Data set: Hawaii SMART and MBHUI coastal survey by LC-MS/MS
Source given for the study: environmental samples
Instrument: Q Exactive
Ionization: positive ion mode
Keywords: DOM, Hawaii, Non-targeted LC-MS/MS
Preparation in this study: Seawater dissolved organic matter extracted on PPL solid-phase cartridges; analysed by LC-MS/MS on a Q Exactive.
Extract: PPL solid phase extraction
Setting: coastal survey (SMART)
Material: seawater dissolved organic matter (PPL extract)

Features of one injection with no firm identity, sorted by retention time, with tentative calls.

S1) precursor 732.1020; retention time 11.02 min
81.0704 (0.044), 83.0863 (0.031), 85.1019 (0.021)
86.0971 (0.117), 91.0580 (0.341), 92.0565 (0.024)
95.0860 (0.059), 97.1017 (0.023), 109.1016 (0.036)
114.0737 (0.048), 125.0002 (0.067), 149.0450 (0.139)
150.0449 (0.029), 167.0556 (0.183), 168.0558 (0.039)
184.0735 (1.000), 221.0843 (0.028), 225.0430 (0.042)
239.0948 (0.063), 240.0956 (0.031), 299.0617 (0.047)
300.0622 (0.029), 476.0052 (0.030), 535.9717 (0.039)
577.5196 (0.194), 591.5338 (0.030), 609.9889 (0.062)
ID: Small ions: 149.0450 C5H9O5+, 95.0860 C7H11+, 86.0971 C5H12N+.

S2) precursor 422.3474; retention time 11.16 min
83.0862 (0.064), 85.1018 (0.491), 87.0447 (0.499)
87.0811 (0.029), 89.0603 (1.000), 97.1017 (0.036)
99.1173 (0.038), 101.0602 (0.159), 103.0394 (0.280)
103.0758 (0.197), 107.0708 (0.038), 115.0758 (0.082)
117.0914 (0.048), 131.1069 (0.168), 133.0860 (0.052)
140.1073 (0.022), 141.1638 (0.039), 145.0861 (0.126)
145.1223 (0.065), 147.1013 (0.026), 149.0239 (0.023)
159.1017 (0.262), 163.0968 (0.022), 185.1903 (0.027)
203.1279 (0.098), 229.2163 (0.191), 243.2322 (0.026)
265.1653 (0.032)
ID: [M+NH4]+ of C22H44O6; a weak lead is C=COCCOCCOCCOCCOCCOCCCCCCCCCC or something close to it. Confidence 0.50.
Possible structures for C22H44O6 [M+NH4]+ (probability): C=COCCOCCOCCOCCOCCOCCCCCCCCCC, p=0.36; something else, p=0.64
Annotated peaks: m/z 83.0862 C6H11+; m/z 85.1018 C6H13+; m/z 87.0447 C4H7O2+; m/z 101.0602 C5H9O2+; m/z 103.0394 C4H7O3+; m/z 103.0758 C5H11O2+; m/z 115.0758 C6H11O2+; m/z 117.0914 C6H13O2+; m/z 131.1069 C7H15O2+; m/z 145.0861 C7H13O3+; m/z 145.1223 C8H17O2+; m/z 159.1017 C8H15O3+; m/z 203.1279 C10H19O4+; m/z 229.2163 C14H29O2+ (C8H19NO4 lost)

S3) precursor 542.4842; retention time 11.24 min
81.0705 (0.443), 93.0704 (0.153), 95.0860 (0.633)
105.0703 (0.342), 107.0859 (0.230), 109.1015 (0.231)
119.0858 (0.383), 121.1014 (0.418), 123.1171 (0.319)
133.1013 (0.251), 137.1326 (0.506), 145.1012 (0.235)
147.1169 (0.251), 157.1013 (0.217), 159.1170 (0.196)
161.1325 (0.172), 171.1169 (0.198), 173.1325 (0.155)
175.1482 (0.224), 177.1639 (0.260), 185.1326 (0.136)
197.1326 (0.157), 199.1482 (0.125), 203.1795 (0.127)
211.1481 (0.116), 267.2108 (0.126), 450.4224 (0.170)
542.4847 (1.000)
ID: Small ions: 173.1325 C13H17+, 171.1169 C13H15+, 161.1325 C12H17+, 159.1170 C12H15+, 157.1013 C12H13+, 147.1169 C11H15+, 145.1012 C11H13+, 137.1326 C10H17+, 133.1013 C10H13+, 123.1171 C9H15+, 121.1014 C9H13+, 119.0858 C9H11+, 109.1015 C8H13+, 107.0859 C8H11+, 105.0703 C8H9+, 95.0860 C7H11+, 93.0704 C7H9+, 81.0705 C6H9+.

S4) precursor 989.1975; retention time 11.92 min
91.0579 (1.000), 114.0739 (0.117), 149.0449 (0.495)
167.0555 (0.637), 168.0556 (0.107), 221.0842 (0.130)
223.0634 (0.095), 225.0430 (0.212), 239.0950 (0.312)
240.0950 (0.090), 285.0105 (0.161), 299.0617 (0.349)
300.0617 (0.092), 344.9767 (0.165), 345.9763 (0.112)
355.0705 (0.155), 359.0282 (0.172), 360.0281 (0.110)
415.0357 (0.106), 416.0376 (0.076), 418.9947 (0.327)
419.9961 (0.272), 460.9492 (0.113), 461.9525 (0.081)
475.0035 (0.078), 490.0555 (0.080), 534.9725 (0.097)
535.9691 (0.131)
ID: Small ions: 168.0556 C10H6N3+, 149.0449 C5H9O5+.

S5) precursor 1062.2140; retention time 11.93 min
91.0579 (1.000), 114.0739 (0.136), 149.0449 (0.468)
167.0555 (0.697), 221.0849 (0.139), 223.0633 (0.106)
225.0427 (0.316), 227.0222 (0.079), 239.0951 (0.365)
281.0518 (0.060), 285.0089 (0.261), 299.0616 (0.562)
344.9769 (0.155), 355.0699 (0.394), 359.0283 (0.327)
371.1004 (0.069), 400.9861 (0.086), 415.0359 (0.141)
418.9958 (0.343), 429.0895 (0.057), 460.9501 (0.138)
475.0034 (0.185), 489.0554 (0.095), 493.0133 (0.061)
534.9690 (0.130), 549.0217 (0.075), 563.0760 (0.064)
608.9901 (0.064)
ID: Likely siloxane background ion. Confidence 0.95.

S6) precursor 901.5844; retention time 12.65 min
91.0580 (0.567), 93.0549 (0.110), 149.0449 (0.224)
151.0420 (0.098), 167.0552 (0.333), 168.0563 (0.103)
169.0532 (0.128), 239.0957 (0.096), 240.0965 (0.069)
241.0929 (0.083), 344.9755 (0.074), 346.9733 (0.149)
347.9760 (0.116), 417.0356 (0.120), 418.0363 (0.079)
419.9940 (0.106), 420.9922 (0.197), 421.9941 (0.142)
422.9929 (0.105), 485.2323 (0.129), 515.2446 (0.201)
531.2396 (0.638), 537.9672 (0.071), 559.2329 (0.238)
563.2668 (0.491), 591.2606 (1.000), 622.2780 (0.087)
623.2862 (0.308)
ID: Ion C56H77N4O6+, likely [M+H]+ of C56H76N4O6; structure open. Class: Tetrapyrroles and derivatives. A better scan would help confirm this. Confidence 0.87.
Annotated peaks: m/z 93.0549 C3H9O3+; m/z 149.0449 C5H9O5+; m/z 167.0552 C5H11O6+; m/z 169.0532 C11H7NO+•; m/z 241.0929 C9H13N4O4+; m/z 531.2396 C33H31N4O3+; m/z 563.2668 C34H35N4O4+; m/z 591.2606 C35H35N4O5+; m/z 623.2862 C36H39N4O6+

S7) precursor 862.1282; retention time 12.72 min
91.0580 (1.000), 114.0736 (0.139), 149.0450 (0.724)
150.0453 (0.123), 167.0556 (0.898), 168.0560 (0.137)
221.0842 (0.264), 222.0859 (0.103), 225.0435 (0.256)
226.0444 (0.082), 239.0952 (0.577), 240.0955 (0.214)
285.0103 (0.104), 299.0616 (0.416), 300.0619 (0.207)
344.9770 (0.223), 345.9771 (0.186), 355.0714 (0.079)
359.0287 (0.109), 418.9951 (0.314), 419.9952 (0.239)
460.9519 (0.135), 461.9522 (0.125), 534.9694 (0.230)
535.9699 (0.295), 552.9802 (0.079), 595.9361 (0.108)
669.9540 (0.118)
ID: Small ions: 149.0450 C5H9O5+.

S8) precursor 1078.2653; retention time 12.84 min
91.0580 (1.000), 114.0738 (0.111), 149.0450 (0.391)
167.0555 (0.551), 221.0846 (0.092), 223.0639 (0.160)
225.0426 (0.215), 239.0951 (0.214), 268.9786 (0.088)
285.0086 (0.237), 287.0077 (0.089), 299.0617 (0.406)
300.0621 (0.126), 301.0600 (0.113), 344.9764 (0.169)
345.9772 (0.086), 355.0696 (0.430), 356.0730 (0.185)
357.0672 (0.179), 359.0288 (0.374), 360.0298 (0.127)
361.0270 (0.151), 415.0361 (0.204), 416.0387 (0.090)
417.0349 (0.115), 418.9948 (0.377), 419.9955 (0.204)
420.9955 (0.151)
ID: Likely siloxane background ion. Confidence 0.95.

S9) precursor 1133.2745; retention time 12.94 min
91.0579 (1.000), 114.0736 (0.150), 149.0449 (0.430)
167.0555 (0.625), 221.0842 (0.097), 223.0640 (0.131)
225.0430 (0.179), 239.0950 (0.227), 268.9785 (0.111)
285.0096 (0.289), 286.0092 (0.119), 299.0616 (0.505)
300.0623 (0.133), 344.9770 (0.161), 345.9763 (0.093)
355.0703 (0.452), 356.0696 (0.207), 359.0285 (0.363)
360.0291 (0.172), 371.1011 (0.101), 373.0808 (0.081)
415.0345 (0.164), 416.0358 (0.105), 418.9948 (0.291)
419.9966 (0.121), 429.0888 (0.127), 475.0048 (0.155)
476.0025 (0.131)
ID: Likely siloxane background ion. Confidence 0.95.

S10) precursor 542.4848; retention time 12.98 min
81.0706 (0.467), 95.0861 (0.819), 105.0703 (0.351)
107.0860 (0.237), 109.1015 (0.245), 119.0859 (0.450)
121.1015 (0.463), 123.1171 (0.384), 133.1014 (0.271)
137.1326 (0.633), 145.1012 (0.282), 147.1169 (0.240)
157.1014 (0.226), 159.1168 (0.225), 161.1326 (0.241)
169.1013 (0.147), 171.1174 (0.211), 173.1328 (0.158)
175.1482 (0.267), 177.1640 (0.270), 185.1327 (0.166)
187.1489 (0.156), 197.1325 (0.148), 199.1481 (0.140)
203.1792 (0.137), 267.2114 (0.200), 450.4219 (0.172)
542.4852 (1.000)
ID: Small ions: 173.1328 C13H17+, 171.1174 C13H15+, 169.1013 C13H13+, 161.1326 C12H17+, 159.1168 C12H15+, 157.1014 C12H13+, 147.1169 C11H15+, 145.1012 C11H13+, 137.1326 C10H17+, 133.1014 C10H13+, 123.1171 C9H15+, 121.1015 C9H13+, 119.0859 C9H11+, 109.1015 C8H13+, 107.0860 C8H11+, 105.0703 C8H9+, 95.0861 C7H11+, 81.0706 C6H9+.

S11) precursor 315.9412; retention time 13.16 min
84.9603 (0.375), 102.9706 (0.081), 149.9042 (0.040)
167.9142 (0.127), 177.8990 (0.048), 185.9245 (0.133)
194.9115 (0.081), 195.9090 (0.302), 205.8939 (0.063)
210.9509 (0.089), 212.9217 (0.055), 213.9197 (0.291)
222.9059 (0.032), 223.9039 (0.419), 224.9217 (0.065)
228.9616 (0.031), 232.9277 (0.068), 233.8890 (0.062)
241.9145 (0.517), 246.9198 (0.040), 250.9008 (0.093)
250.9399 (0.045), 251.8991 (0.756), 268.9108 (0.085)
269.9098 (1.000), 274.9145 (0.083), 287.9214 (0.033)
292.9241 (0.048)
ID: Likely inorganic or metal-containing ion. Confidence 0.80.
